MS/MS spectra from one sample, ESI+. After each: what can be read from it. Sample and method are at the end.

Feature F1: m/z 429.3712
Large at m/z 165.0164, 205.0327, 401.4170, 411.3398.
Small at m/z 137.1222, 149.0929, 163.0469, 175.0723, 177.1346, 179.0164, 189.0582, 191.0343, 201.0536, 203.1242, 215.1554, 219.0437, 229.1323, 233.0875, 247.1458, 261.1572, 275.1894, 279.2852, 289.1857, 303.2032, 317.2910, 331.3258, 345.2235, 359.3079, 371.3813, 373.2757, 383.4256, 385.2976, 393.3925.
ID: The ion is C29H49O2+. A better scan would help confirm this. Some main peaks are unassigned, so the spectrum may be mixed. tR 26.5 min.

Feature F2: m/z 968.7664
Large at m/z 647.5284 [C43H69NO3+•], 951.7507.
Small at m/z 269.2132, 287.1895, 361.2891 [C27H37+], 623.5583, 648.1978, 649.5400 [C40H73O6+], 933.7830.
ID: Ion formula probably C63H102NO6+. (p = 0.84). tR 26.6 min.

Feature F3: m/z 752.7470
Large at m/z 364.3932 [C25H50N+], 382.4036 [C25H52NO+], 734.7373 [C48H96NO3+ loss of H2O].
Small at m/z 95.0851, 352.3908, 370.3674 [C23H48NO2+], 390.4090 [C27H52N+], 408.4193 [C27H54NO+], 426.4303 [C27H56NO2+], 716.7273 [C48H94NO2+ loss of 2 H2O].
ID: A weak lead: Cer 48:0;O3, C48H97NO4, [M+H]+. (p = 0.67). tR 26.9 min.

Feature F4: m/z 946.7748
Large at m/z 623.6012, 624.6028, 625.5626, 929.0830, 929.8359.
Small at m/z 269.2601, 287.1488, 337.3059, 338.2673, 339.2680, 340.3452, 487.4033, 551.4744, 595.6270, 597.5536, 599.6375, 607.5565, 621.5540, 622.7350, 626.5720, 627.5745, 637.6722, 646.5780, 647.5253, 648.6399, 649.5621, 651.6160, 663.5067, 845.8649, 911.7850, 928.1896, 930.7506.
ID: Ion formula probably C61H102NO6+. What was isolated is the M+2 isotope of that ion. (p = 0.72). tR 26.9 min.

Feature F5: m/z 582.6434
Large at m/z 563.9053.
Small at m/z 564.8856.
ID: Reads as inorganic or metal-containing ion. A better scan would help confirm this. (p = 0.78). tR 26.6 min.

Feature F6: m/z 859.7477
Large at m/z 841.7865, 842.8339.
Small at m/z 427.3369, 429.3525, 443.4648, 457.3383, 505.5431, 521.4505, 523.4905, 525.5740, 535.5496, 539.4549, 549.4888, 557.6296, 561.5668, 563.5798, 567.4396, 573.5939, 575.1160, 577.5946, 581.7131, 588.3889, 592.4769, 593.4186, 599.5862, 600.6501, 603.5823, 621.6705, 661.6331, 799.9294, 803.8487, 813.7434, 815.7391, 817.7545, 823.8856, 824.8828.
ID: Ion formula probably C53H99N2O6+. Another ion of the same compound would help confirm this. tR 26.8 min.

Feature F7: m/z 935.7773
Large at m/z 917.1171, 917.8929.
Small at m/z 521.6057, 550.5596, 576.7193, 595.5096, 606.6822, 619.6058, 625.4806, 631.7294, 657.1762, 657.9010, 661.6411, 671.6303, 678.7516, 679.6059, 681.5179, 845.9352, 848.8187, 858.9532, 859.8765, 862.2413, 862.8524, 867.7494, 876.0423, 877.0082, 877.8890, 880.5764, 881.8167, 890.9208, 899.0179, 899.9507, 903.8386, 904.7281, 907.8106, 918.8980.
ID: Ion formula probably C59H103N2O6+. Another ion of the same compound would help confirm this. tR 26.7 min.

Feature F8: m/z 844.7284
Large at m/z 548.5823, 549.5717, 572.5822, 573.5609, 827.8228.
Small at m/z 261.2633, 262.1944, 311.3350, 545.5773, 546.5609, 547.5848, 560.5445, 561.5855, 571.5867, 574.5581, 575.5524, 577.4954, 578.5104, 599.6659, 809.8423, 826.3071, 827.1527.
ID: Ion formula probably C53H96NO6+. What was isolated is the M+2 isotope of that ion. tR 26.5 min.

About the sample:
Source given for the study: soil microbial community
Acquired on: LTQ Orbitrap Velos Pro
Treatment: dry soil, no rewetting
Time: 0 min after wet-up
Method: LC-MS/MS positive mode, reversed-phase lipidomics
Material: arid grassland soil
Project: Influence of drought and wet-up on the soil lipidome (PNNL Soils SFA)
